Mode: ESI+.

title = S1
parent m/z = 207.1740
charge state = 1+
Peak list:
[63.9491,2]
[63.9837,2]
[67.0545,4] C5H7+ loss of C9H16O
[79.0543,3]
[81.0698,16] C6H9+ loss of C8H14O
[84.9597,100]
[91.0541,3]
[93.0698,20] C7H9+ loss of C7H14O
[95.0854,20] C7H11+ loss of C7H12O
[97.0649,2]
[102.9701,11]
[105.0696,16] C8H9+ loss of C6H14O
[107.0854,21] C8H11+ loss of C6H12O
[109.1007,18] C8H13+ loss of C6H10O
[111.0805,9] C7H11O+ loss of C7H12
[111.9810,2]
[115.9641,33]
[119.0856,19] C9H11+ loss of C5H12O
[120.9809,3]
[121.1011,5] C9H13+ loss of C5H10O
[123.1166,3]
[125.9862,17]
[127.9966,2]
[133.1012,21] C10H13+ loss of C4H10O
[133.9744,14]
[135.1166,2]
[143.9968,28]
[147.1167,25] C11H15+ loss of C3H8O
[149.0596,9]
[149.1323,93] C11H17+ loss of C3H6O
[150.1359,4]
[161.1325,5] C12H17+ loss of C2H6O
[162.0069,3]
[165.1131,4]
[189.1634,55] C14H21+ loss of H2O
[207.1743,50] precursor
-> Ion formula C14H23O+; adduct and structure open. Confidence 0.92. Retention 372 s.

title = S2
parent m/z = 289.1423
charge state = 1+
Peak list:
[56.9652,7]
[63.9162,5]
[90.9769,12]
[105.0697,8] C8H9+ loss of C9H12O4
[107.0852,5] C8H11+ loss of C9H10O4
[119.0855,10] C9H11+ loss of C8H10O4
[133.1011,11] C10H13+ loss of C7H8O4
[144.0163,5]
[159.1164,7] C12H15+ loss of C5H6O4
[215.1775,6]
[233.0806,100] C13H13O4+ loss of C4H8
[253.1963,7]
[289.1435,48] precursor
-> Tentative composition C17H21O4+. Confidence 0.57. Retention 372 s.

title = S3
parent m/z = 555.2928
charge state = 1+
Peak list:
[57.0702,14] C4H9+
[67.0543,4] C5H7+
[71.0857,6] C5H11+
[81.0335,5] C5H5O+
[81.0699,6] C6H9+
[83.0854,8] C6H11+
[85.1011,8] C6H13+
[95.0853,15] C7H11+
[98.9841,18] H4O4P+
[109.1015,7] C8H13+
[155.0102,100] C3H8O5P+
[239.2369,5] C16H31O+
[313.2729,69] C19H37O3+
[381.1350,4]
-> Likely the lipid LPI 16:0 (C25H49O12P, [M+H-H2O]+). Confidence 0.82. Retention 363 s.

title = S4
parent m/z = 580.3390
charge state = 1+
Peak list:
[55.0319,5]
[69.0705,9] C5H9+
[76.0218,59] C2H6NS+
[81.0661,8]
[81.0699,62] C6H9+
[83.0858,6] C6H11+
[95.0857,33] C7H11+
[104.1072,9] C5H14NO+
[109.1014,12] C8H13+
[116.0169,14] C4H6NOS+
[121.1014,23] C9H13+
[123.1170,8] C9H15+
[137.1315,7] C10H17+
[149.1329,8] C11H17+
[162.0221,75] C5H8NO3S+
[179.0481,100]
[207.9460,7]
[233.0598,26]
[299.1041,6]
[308.0897,19] C10H18N3O6S+
[389.8466,6]
[526.3035,7]
-> C30H50N3O6S+; most likely C30H49N3O6S as [M+H]+. No structure assigned. Confidence 0.84. Retention 369 s.
Chance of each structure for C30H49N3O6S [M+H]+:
  CC(C)=CCCC(C)=CCCC(C)=CCCC(C)=CCSCC(NC(=O)CCC(N)C(=O)O)C(=O)NCC(=O)O (52%)
  CC(C)=CCCC(C)=CCCC(C)=CCCC(C)=CCNC(CCC(=O)NC(CS)C(=O)NCC(=O)O)C(=O)O (8%)
  not listed (40%)

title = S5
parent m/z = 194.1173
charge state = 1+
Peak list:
[57.0703,2]
[58.0655,21] C3H8N+ loss of C8H8O2
[70.9420,4]
[71.9520,13]
[81.0699,3] C6H9+ loss of C5H7NO2
[95.0489,1]
[95.0853,2]
[97.8652,1]
[107.0485,3] C7H7O+ loss of C4H9NO
[107.0850,1]
[111.9682,17]
[112.9664,5]
[112.9779,4]
[119.0852,3] C9H11+ loss of C2H5NO2
[129.9787,7]
[130.9663,4]
[130.9891,6]
[133.1005,2]
[135.0438,68] C8H7O2+ loss of C3H9N
[136.0479,3]
[136.0868,1]
[137.0949,1]
[139.1115,10] C9H15O+ loss of C2HNO
[147.1167,1]
[148.9767,7]
[167.0687,1]
[175.1483,2]
[177.1265,1]
[194.1173,100] precursor
-> C11H16NO2+; most likely C11H16NO2 as [M]+. No structure assigned. Confidence 0.79. Retention 366 s.
Chance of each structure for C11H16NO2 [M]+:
  (4-carboxyphenyl)methyl-trimethylazanium, C[N+](C)(C)Cc1ccc(C(=O)O)cc1 (48%)
  (3-carboxyphenyl)methyl-trimethylazanium, C[N+](C)(C)Cc1cccc(C(=O)O)c1 (3%)
  not listed (49%)

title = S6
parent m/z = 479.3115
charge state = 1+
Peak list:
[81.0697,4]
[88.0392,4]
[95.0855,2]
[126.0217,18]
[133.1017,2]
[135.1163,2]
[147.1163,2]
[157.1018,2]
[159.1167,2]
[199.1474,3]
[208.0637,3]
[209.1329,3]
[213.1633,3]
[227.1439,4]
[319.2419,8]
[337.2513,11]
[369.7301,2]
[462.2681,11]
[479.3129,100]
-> Tentative composition C24H48O7P+. Another ion of the same compound would help confirm this. Retention 367 s.

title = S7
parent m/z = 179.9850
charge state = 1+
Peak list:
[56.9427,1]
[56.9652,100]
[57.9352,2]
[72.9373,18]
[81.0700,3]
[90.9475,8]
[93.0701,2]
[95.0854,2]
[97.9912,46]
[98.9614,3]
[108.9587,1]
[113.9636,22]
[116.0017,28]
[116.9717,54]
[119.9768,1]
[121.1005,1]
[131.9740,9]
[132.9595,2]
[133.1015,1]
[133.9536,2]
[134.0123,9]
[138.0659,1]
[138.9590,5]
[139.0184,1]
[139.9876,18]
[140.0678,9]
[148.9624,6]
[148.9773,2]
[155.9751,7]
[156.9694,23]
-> Likely inorganic or metal-containing ion. Confidence 0.80. Retention 370 s.

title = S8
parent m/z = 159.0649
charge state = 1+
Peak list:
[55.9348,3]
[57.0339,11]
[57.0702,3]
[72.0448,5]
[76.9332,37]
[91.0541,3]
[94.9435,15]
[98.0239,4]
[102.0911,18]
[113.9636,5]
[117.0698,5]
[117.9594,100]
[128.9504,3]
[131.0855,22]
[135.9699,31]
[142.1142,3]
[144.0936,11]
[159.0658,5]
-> Likely inorganic or metal-containing ion. This scan alone may not settle the call. Confidence 0.78. Retention 364 s.

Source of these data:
Organism: Mus musculus
Instrument: Q Exactive
Study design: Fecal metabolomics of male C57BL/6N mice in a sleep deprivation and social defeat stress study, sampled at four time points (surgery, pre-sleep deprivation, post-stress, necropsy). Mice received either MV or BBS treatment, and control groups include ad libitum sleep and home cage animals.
Run details: strain: C57BL/6N; time: necropsy; extract: methanol-water (1:1); latitude and longitude as deposited: 42.06 N, 87.67 W; material: stool; treatment: MV; method: C18 reverse phase, positive mode, Q Exactive; sleep: sleep deprivation
Study: ONR Primary - Stool
Tags: sleep, GNPS, ONR, Stool, Metabolomics
Accession: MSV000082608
